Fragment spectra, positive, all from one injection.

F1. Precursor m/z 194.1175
strong (>30%): 194.1176 [C11H16NO2+ precursor] 135.0441 [C8H7O2+]
medium (5-30%): 130.9890 112.9787 111.9684 71.9522 58.0656 [C3H8N+]
weak (<5%): 136.0472 107.0493 [C7H7O+]
Call: Likely formula C11H16NO2 ([M]+, ion C11H16NO2+). Estimated probability 0.81. Eluted at 257 s.
Candidates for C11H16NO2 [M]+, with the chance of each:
  (4-carboxyphenyl)methyl-trimethylazanium, C[N+](C)(C)Cc1ccc(C(=O)O)cc1: 48%
  (3-carboxyphenyl)methyl-trimethylazanium, C[N+](C)(C)Cc1cccc(C(=O)O)c1: 3%
  not listed: 49%

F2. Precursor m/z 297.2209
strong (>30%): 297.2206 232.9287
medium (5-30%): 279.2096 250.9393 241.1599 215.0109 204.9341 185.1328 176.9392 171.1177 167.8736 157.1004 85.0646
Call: Ion formula C21H29O+; adduct and structure open. This scan alone may not settle the call. Eluted at 239 s.

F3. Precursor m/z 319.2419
strong (>30%): 319.2421 [C24H31+ precursor]
medium (5-30%): 263.1788 [C20H23+] 236.9730 223.1483 [C17H19+] 209.1323 [C16H17+] 159.1171 [C12H15+] 88.9797 73.9333
Call: Best ion formula, uncertain: C24H31+. Estimated probability 0.70. Eluted at 267 s.

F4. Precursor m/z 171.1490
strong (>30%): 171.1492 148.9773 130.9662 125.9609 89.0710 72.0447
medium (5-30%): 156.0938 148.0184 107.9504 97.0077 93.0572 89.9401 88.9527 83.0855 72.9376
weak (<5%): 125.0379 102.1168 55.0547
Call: Best ion formula, uncertain: C9H19N2O+. Eluted at 267 s.

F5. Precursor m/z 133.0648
strong (>30%): 133.0648 [C9H9O+ precursor] 105.0701 [C8H9+]
medium (5-30%): 91.0545 [C7H7+]
weak (<5%): 115.1006 67.0550 [C5H7+]
Call: Ion formula C9H9O+; adduct and structure open. Estimated probability 1.00. Eluted at 254 s.
Candidates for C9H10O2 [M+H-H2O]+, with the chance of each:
  Hydrocinnamic acid, O=C(O)CCc1ccccc1: 30%
  not listed: 70%

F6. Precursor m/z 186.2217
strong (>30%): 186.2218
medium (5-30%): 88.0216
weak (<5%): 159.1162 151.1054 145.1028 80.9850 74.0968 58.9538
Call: Ion formula C12H28N+; adduct and structure open. Eluted at 234 s.

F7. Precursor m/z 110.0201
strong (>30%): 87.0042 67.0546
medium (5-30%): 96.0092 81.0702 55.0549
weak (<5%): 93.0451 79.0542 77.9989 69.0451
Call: Likely magnesium adduct ion: MgC2H4N3O+. This scan alone may not settle the call. Estimated probability 0.90. Eluted at 250 s.

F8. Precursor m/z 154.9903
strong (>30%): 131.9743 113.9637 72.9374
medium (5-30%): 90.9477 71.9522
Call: Reads as inorganic or metal-containing ion. Estimated probability 0.80. Eluted at 247 s.

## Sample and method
Organism: Rattus
Acquired on: Q Exactive
Preparation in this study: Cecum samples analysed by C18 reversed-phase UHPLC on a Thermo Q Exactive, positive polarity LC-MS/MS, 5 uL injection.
Material: cecum
Method: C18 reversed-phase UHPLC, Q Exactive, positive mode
Project: SEED - Rat Cecum
MassIVE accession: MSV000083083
